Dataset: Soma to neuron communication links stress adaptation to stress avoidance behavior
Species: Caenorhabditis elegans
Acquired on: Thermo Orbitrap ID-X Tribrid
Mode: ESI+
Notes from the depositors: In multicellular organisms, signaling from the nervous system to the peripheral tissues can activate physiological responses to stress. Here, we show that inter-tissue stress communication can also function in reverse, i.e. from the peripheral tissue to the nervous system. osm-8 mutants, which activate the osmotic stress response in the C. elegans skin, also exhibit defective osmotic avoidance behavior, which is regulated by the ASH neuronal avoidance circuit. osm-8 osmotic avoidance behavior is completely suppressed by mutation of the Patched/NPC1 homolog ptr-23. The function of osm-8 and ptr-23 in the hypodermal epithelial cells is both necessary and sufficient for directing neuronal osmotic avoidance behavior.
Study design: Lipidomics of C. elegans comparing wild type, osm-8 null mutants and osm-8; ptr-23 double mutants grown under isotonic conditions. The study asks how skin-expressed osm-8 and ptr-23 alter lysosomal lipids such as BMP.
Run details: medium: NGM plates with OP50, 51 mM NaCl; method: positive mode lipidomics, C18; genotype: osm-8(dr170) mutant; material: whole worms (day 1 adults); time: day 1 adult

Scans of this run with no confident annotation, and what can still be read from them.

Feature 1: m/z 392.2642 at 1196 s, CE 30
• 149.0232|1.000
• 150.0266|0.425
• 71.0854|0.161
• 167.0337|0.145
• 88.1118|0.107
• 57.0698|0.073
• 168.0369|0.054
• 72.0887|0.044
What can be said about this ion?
Ion formula probably C19H38NO7+. Another ion of the same compound would help confirm this. The spectrum may be mixed.
Assigned peaks: 57.0698 = C4H9+ | 71.0854 = C5H11+ | 88.1118 = C5H14N+ | 149.0232 = C8H5O3+ | 167.0337 = C8H7O4+

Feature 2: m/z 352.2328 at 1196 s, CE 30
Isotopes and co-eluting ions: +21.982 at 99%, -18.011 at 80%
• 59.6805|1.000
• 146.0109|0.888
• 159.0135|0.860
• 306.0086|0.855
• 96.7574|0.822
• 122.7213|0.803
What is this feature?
Ion formula probably C16H34NO7+. Another ion of the same compound would help confirm this. Some main peaks are unassigned, so the spectrum may be mixed.

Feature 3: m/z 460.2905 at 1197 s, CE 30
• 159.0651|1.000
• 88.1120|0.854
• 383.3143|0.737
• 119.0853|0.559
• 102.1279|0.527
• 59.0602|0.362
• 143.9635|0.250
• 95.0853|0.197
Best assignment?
Fragments with one fitting formula: 159.0651 C7H11O4+, 119.0853 C9H11+, 102.1279 C6H16N+, 95.0853 C7H11+, 88.1120 C5H14N+, 59.0602 C2H7N2+. The spectrum may be mixed.

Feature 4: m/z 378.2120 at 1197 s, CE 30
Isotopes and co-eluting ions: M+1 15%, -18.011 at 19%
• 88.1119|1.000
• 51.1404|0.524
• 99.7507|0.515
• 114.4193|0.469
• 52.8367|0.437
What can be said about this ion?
Ion formula probably C17H32NO8+. A better scan would help confirm this. Some main peaks are unassigned, so the spectrum may be mixed.

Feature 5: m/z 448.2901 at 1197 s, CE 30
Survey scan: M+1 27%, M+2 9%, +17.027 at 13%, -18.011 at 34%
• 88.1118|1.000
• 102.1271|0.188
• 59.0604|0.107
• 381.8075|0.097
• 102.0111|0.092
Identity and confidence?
Fragments with one fitting formula: 102.1271 C6H16N+, 88.1118 C5H14N+, 59.0604 C2H7N2+.

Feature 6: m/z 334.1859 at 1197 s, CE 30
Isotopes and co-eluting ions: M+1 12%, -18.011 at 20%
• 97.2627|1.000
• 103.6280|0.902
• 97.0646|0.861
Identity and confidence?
Ion formula probably C15H28NO7+. A better scan would help confirm this. Some main peaks are unassigned, so the spectrum may be mixed.

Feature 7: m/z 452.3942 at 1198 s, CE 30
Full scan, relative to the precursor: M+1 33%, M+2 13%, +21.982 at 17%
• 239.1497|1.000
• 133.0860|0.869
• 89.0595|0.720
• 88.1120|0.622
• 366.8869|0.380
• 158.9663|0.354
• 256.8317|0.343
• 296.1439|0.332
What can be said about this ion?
Ion formula probably C24H54NO6+. A better scan would help confirm this.

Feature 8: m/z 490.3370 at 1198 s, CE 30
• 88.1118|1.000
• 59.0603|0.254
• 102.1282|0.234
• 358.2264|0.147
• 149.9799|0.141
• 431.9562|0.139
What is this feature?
Fragments with one fitting formula: 88.1118 C5H14N+, 59.0603 C2H7N2+. The spectrum may be mixed.

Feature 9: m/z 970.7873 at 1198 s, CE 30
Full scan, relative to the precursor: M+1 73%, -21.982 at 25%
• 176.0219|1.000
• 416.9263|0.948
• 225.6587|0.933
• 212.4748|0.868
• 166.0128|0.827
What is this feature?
Composition C63H104NO6+; not identified further. A better scan would help confirm this. Some main peaks are unassigned, so the spectrum may be mixed.

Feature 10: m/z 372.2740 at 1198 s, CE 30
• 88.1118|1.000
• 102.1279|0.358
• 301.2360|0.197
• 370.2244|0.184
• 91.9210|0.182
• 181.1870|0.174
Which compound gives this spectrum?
Ion formula probably C20H38NO5+. The spectrum may be mixed.
Assigned peaks: 301.2360 = C17H33O4+ (C3H5NO lost)

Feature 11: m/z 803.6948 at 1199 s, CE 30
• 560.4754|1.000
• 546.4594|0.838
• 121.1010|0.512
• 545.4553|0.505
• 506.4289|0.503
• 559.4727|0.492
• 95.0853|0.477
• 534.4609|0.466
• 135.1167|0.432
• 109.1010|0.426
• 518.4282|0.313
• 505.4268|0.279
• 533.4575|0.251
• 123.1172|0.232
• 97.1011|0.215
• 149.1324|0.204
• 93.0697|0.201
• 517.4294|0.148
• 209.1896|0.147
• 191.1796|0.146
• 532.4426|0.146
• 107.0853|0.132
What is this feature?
Composition C50H92NO6+; not identified further. The selected precursor is its M+1 isotope peak.

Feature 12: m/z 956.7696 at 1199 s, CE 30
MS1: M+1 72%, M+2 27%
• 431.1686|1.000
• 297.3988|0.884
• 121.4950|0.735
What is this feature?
Ion formula probably C62H102NO6+. A better scan would help confirm this. Some main peaks are unassigned, so the spectrum may be mixed.

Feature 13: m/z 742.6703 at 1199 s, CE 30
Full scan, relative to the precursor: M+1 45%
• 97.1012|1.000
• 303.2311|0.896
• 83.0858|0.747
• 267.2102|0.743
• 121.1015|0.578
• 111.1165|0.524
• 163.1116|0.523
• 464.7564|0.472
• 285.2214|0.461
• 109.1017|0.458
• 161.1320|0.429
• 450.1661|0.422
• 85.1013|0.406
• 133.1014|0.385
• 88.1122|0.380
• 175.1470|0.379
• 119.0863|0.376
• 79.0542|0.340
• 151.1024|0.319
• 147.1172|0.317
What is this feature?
Ion formula probably C48H88NO4+. A better scan would help confirm this.
Assigned peaks: 79.0542 = C6H7+ | 83.0858 = C6H11+ | 85.1013 = C6H13+ | 97.1012 = C7H13+ | 109.1017 = C8H13+ | 111.1165 = C8H15+ | 119.0863 = C9H11+ | 121.1015 = C9H13+ | 133.1014 = C10H13+ | 147.1172 = C11H15+ | 161.1320 = C12H17+ | 163.1116 = C11H15O+ | 175.1470 = C13H19+ | 267.2102 = C20H27+ | 285.2214 = C20H29O+ | 303.2311 = C20H31O2+

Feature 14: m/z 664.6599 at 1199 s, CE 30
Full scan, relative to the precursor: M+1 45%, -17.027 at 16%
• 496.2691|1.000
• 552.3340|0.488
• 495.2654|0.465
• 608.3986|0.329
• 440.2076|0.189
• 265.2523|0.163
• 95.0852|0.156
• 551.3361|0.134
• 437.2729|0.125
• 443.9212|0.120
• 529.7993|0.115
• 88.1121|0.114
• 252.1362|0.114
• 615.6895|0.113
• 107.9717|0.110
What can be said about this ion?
Ion formula probably C43H86NO3+. Some main peaks are unassigned, so the spectrum may be mixed.

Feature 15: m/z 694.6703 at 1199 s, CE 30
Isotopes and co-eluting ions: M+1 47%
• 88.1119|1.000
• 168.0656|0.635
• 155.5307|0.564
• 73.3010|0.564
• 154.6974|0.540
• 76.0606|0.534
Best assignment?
Ion formula probably C44H88NO4+. Some main peaks are unassigned, so the spectrum may be mixed.

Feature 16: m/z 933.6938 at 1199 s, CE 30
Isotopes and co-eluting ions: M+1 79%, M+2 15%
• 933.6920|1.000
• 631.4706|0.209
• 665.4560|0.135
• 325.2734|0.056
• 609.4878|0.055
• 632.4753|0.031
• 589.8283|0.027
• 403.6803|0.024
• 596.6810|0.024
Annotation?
Ion formula probably C60H94NaO6+.
Assigned peaks: 325.2734 = C20H37O3+ | 609.4878 = C40H65O4+ | 631.4706 = C42H63O4+ | 665.4560 = C45H61O4+ | 933.6920 = C60H94NaO6+ precursor

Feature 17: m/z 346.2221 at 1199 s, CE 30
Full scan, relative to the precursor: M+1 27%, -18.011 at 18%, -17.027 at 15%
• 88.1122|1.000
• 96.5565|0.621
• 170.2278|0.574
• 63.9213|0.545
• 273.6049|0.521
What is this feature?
Ion formula probably C17H32NO6+. A better scan would help confirm this. Some main peaks are unassigned, so the spectrum may be mixed.

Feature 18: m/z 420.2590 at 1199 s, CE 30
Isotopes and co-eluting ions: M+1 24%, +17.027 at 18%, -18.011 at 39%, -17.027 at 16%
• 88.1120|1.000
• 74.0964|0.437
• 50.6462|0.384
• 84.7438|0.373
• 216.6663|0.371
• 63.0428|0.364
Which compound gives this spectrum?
Ion formula probably C20H38NO8+. A better scan would help confirm this.

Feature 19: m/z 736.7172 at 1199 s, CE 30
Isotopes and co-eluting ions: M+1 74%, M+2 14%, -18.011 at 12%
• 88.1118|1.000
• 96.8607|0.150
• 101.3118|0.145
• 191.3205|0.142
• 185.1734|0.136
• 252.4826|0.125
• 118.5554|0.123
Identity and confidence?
Ion formula probably C47H94NO4+. A better scan would help confirm this.

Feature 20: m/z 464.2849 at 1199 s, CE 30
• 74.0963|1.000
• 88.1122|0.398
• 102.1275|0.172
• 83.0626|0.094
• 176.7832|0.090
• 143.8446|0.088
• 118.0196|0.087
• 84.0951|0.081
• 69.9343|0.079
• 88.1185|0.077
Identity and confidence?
Formula candidates: C22H42NO9+ 0.68. Fragments with one fitting formula: 102.1275 C6H16N+, 88.1122 C5H14N+, 74.0963 C4H12N+. The spectrum may be mixed.

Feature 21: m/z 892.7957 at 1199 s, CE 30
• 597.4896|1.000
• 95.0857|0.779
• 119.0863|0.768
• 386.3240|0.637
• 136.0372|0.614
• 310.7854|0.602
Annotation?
Ion formula probably C55H106NO7+. A better scan would help confirm this. The spectrum may be mixed.

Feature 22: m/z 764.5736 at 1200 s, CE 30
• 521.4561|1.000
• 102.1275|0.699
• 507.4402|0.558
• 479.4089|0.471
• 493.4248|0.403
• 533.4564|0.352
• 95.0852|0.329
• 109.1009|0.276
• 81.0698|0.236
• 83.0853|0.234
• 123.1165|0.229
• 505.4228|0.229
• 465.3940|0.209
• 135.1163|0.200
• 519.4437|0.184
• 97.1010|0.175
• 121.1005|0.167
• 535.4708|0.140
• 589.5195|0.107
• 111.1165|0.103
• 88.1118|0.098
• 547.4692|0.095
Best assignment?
Fragments with one fitting formula: 135.1163 C10H15+, 123.1165 C9H15+, 111.1165 C8H15+, 109.1009 C8H13+, 102.1275 C6H16N+, 97.1010 C7H13+, 95.0852 C7H11+, 88.1118 C5H14N+, 83.0853 C6H11+, 81.0698 C6H9+. The spectrum may be mixed.
